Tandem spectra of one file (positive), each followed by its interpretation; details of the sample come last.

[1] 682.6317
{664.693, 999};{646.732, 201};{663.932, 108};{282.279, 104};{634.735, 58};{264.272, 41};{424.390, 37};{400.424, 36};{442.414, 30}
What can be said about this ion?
The ion is C42H84NO5+. A better scan would help confirm this. Much of the strong signal is not assigned to this ion. Retention 24.2 min.

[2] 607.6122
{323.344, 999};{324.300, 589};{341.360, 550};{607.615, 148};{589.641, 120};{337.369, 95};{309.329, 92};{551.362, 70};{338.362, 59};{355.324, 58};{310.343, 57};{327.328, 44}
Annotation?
The ion is C39H79N2O2+. A better scan would help confirm this. Retention 24.2 min.

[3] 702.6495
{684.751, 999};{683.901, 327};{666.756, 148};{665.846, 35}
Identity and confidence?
The ion is C42H86NO6+. What was isolated is the M+2 isotope of that ion. Retention 24.2 min.

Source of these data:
Source given for the study: soil microbial community
Acquired on: LTQ Orbitrap Velos Pro
Material: arid grassland soil
Treatment: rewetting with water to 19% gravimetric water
Time: 180 min after wet-up
Method: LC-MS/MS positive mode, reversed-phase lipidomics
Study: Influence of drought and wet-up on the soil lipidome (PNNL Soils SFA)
